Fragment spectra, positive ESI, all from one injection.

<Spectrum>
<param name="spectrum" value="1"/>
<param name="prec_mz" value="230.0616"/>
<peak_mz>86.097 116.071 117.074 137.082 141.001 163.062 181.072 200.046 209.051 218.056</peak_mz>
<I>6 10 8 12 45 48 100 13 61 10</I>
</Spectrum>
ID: Unassigned. CE 20.

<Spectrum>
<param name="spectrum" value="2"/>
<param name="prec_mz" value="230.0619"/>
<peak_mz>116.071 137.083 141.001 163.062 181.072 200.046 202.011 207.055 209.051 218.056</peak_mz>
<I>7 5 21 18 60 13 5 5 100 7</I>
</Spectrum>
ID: Small ions: 116.071 C5H10NO2+. CE 20.

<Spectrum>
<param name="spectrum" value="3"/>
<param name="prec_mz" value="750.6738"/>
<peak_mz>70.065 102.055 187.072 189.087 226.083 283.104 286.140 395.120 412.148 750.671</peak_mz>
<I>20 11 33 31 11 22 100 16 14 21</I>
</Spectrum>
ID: Small ions: 102.055 C4H8NO2+, 70.065 C4H8N+. CE 25.

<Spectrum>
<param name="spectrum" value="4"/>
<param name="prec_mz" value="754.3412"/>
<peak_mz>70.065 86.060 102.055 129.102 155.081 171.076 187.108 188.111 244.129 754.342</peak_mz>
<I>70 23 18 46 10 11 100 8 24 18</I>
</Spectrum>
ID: Small ions: 171.076 C7H11N2O3+, 155.081 C7H11N2O2+, 129.102 C6H13N2O+, 102.055 C4H8NO2+, 86.060 C4H8NO+, 70.065 C4H8N+. CE 30.

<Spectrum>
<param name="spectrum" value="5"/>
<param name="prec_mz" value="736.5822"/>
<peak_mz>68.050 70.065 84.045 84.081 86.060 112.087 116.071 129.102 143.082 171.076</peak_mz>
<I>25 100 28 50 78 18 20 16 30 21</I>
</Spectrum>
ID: Small ions: 171.076 C7H11N2O3+, 143.082 C6H11N2O2+, 129.102 C6H13N2O+, 116.071 C5H10NO2+, 112.087 C5H10N3+, 86.060 C4H8NO+, 84.081 C5H10N+, 84.045 C4H6NO+, 70.065 C4H8N+, 68.050 C4H6N+. CE 80.

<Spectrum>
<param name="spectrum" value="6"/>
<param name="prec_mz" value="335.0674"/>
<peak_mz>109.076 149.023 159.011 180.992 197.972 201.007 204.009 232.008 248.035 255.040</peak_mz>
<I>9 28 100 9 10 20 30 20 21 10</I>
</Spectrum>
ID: Ion formula probably C13H16N2NaO5S+. This scan alone may not settle the call. (p = 0.70). CE 40.
Structure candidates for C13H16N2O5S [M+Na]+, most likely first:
Acetaminophen mercapturate, CC(=O)Nc1ccc(O)c(SCC(NC(C)=O)C(=O)O)c1 0.23
not listed 0.77
Peak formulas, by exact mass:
248.035 C10H11NNaO3S+ loss of C3H5NO2
204.009 C8H7NNaO2S+ loss of C5H9NO3
159.011 C6H7O3S+ loss of C7H9N2NaO2
149.023 C8H5O3+ loss of C5H11N2NaO2S
109.076 C6H9N2+

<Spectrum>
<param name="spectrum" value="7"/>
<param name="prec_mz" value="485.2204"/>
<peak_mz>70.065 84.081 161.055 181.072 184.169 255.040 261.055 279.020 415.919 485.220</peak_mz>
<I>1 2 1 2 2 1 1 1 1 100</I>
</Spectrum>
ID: Small ions: 84.081 C5H10N+, 70.065 C4H8N+. CE 50.

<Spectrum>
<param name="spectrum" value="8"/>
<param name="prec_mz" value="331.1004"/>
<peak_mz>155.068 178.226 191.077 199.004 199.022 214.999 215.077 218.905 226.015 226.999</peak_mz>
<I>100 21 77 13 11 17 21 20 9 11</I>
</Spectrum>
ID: Ion C12H20NaO9+, likely [M+Na]+ of C12H20O9; structure open. CE 40.

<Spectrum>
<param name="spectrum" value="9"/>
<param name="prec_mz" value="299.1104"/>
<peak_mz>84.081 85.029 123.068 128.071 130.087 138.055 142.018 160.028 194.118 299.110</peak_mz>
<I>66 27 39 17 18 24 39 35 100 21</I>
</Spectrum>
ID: Small ions: 138.055 C7H8NO2+, 130.087 C6H12NO2+, 128.071 C6H10NO2+, 85.029 C4H5O2+, 84.081 C5H10N+. CE 40.

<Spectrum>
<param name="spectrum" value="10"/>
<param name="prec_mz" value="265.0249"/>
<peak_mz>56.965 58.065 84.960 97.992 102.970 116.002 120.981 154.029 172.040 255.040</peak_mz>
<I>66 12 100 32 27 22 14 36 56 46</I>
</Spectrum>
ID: Small ions: 58.065 C3H8N+. CE 40.

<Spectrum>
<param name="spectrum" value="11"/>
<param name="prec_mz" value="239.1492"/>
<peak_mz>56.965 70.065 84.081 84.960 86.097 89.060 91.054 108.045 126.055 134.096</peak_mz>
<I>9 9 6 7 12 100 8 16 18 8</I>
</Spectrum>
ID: Small ions: 134.096 C9H12N+, 126.055 C6H8NO2+, 108.045 C6H6NO+, 89.060 C4H9O2+, 86.097 C5H12N+, 84.081 C5H10N+, 70.065 C4H8N+. CE 40.

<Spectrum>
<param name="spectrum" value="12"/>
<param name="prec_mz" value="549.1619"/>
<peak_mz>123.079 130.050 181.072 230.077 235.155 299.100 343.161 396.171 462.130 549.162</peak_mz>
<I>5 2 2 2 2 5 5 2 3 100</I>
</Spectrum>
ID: Small ions: 130.050 C5H8NO3+. Formula candidates: C27H25N4O9+, score 0.10. CE 20.

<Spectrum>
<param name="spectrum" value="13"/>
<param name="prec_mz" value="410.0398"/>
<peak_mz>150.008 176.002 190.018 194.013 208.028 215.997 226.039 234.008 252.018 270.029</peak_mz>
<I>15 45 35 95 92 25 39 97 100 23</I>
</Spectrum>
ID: Likely calcium adduct ion: CaC15H16NO10+. (p = 0.60). CE 50.

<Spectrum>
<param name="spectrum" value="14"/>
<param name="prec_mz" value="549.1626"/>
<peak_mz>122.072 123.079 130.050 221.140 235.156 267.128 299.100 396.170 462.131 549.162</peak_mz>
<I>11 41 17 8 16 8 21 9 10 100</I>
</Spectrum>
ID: Small ions: 130.050 C5H8NO3+, 122.072 C6H8N3+. CE 25.

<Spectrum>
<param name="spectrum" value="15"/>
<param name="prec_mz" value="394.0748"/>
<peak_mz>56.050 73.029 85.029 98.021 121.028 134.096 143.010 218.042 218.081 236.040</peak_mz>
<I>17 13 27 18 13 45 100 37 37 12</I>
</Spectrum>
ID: Ion C15H17NNaO10+, likely [M+Na]+ of C15H17NO10; structure open. (p = 0.89). CE 50.
Structure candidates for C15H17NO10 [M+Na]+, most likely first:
O=C(O)CNC(=O)c1ccccc1OC1OC(C(=O)O)C(O)C(O)C1O 0.10
not listed 0.90
Peak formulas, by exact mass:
236.040 C7H10NO8+ loss of C8H7NaO2
218.081 C12H12NO3+ loss of C3H5NaO7
218.042 C9H9NNaO4+ loss of C6H8O6
143.010 C7H4NaO2+
134.096 C9H12N+
121.028 C7H5O2+
98.021 C2H5NNaO2+
85.029 C4H5O2+
73.029 C3H5O2+
56.050 C3H6N+

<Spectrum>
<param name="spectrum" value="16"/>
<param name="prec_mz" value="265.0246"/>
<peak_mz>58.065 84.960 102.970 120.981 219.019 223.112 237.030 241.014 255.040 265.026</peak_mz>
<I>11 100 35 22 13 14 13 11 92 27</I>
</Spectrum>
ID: Mass differences fit CO to 237.030, CH2O2 to 219.019, C6H10O5 to 102.970, C6H12O6 to 84.960. Small ions: 58.065 C3H8N+. CE 20.

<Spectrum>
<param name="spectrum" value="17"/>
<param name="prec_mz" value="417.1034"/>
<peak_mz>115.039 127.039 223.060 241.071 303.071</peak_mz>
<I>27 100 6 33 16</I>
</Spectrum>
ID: Mass differences fit C6H8O6 to 241.071. Formula candidates: C17H21O12+, score 0.89; C14H23N2NaO9P+, score 0.10. Assuming C17H21O12+: fragment formulas: 303.071 C12H15O9+, 241.071 C11H13O6+, 223.060 C11H11O5+, 127.039 C6H7O3+, 115.039 C5H7O3+. CE 20.

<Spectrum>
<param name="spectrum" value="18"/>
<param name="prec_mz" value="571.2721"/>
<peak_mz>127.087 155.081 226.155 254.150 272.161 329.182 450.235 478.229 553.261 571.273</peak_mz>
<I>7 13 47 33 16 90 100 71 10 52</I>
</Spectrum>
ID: Small ions: 155.081 C7H11N2O2+, 127.087 C6H11N2O+. Formula candidates: C24H39N6O10+, score 0.21. CE 20.

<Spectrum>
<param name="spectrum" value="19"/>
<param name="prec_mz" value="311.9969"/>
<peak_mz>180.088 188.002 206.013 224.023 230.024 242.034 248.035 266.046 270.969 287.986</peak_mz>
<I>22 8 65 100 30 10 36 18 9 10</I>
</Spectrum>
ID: Likely calcium adduct ion: CaC14H9N2O2Cl+. (p = 0.54). CE 25.

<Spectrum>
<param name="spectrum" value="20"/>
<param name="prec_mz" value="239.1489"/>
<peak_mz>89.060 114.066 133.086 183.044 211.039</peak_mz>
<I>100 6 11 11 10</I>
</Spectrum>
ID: [M+H]+ of C10H22O6; best candidate, uncertain: pentaethylene glycol, OCCOCCOCCOCCOCCO. (p = 0.57). CE 30.
Structure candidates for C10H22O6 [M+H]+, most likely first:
pentaethylene glycol, OCCOCCOCCOCCOCCO 0.57
not listed 0.43
Peak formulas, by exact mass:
133.086 C6H13O3+ loss of C4H10O3
89.060 C4H9O2+ loss of C6H14O4

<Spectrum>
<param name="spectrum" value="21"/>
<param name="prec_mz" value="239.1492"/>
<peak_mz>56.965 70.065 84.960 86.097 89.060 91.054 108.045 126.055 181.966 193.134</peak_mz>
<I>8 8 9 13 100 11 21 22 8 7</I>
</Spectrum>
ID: Small ions: 126.055 C6H8NO2+, 108.045 C6H6NO+, 89.060 C4H9O2+, 86.097 C5H12N+, 70.065 C4H8N+. CE 40.

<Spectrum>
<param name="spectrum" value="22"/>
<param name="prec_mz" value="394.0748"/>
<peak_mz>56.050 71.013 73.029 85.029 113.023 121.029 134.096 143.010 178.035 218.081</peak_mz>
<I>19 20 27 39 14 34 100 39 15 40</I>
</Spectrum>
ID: Tentatively O=C(O)CNC(=O)c1ccccc1OC1OC(C(=O)O)C(O)C(O)C1O or a related isomer (C15H17NO10, [M+Na]+). (p = 0.50). CE 60.
Structure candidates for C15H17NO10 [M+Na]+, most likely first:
O=C(O)CNC(=O)c1ccccc1OC1OC(C(=O)O)C(O)C(O)C1O 0.10
not listed 0.90
Peak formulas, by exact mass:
218.081 C12H12NO3+ loss of C3H5NaO7
178.035 C5H8NO6+
143.010 C7H4NaO2+
134.096 C9H12N+
121.029 C7H5O2+
113.023 C5H5O3+
85.029 C4H5O2+
73.029 C3H5O2+
71.013 C3H3O2+
56.050 C3H6N+

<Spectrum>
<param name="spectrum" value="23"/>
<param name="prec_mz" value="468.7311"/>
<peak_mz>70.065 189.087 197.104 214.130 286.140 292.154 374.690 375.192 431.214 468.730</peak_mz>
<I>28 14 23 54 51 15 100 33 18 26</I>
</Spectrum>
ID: Small ions: 70.065 C4H8N+. CE 20.

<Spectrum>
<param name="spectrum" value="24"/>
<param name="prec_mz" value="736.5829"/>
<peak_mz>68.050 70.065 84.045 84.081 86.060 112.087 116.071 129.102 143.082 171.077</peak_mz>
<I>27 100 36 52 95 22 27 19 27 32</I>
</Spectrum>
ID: Small ions: 171.077 C7H11N2O3+, 143.082 C6H11N2O2+, 129.102 C6H13N2O+, 116.071 C5H10NO2+, 112.087 C5H10N3+, 86.060 C4H8NO+, 84.081 C5H10N+, 84.045 C4H6NO+, 70.065 C4H8N+, 68.050 C4H6N+. Formula candidates: C42H78N3O7+, score 0.13. CE 80.

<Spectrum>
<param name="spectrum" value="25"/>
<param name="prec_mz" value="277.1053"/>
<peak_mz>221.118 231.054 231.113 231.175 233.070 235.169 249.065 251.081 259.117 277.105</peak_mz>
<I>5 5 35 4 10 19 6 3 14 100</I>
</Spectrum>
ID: Composition C10H22KO6+; not identified further. This ion alone may not settle the call. CE 20.

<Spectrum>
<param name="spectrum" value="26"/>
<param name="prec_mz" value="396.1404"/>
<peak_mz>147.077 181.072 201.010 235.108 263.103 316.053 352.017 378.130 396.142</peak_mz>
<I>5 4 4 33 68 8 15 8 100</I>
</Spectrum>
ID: Mass differences fit H2O to 378.130. Formula candidates: C17H22N3O8+, score 0.63. If right, neutral C17H21N3O8, [M+H]+. Assuming C17H22N3O8+: fragment formulas: 378.130 C17H20N3O7+, 263.103 C13H15N2O4+, 235.108 C12H15N2O3+, 147.077 C5H11N2O3+. CE 10.

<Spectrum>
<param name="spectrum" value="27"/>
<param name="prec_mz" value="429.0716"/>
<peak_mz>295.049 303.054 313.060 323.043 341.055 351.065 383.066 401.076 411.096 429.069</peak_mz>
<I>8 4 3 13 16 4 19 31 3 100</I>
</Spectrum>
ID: Mass differences fit CO to 401.076, CH2O2 to 383.066. CE 10.

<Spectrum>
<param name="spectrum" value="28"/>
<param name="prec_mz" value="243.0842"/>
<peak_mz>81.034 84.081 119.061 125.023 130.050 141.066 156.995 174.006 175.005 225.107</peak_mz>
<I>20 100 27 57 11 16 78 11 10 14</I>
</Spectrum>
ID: Small ions: 141.066 C6H9N2O2+, 119.061 C7H7N2+, 84.081 C5H10N+, 81.034 C5H5O+. CE 30.

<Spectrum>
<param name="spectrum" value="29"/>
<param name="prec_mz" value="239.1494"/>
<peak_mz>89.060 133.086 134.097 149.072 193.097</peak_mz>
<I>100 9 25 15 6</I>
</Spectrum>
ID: Tentatively pentaethylene glycol, OCCOCCOCCOCCOCCO or a related isomer (C10H22O6, [M+H]+). (p = 0.57). CE 30.
Structure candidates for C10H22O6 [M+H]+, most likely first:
pentaethylene glycol, OCCOCCOCCOCCOCCO 0.43
not listed 0.57
Peak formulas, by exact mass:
133.086 C6H13O3+ loss of C4H10O3
89.060 C4H9O2+ loss of C6H14O4

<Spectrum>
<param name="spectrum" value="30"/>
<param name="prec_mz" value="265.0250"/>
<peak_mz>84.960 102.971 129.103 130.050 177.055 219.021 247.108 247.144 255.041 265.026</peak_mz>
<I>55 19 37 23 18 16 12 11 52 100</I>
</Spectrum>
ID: Mass differences fit CH2O2 to 219.021. Small ions: 130.050 C5H8NO3+. CE 15.

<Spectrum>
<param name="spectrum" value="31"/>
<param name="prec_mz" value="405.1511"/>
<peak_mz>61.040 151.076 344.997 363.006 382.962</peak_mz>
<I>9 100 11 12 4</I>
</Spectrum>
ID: Small ions: 151.076 C9H11O2+. Formula candidates: C16H25N2O10+, score 0.14. CE 15.

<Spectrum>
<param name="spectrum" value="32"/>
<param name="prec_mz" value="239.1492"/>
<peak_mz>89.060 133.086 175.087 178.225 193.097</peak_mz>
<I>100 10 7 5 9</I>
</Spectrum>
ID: Tentatively pentaethylene glycol, OCCOCCOCCOCCOCCO or a related isomer (C10H22O6, [M+H]+). Class: Organooxygen compounds. (p = 0.57). CE 30.
Structure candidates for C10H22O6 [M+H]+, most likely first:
pentaethylene glycol, OCCOCCOCCOCCOCCO 0.43
not listed 0.57
Peak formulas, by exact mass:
133.086 C6H13O3+ loss of C4H10O3
89.060 C4H9O2+ loss of C6H14O4

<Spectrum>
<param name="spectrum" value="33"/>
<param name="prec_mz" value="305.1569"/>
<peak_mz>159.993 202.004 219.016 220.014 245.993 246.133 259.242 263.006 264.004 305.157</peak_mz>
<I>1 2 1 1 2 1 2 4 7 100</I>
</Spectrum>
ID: Ion formula probably C12H26NaO7+. This scan alone may not settle the call. CE 20.

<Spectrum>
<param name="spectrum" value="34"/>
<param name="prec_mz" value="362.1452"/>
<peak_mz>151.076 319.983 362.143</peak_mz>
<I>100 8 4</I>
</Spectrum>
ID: Small ions: 151.076 C9H11O2+. Formula candidates: C15H24NO9+, score 0.63. If right, neutral C15H20O9, [M+NH4]+. CE 20.

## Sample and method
Organism listed for the study: Homo sapiens
Dataset: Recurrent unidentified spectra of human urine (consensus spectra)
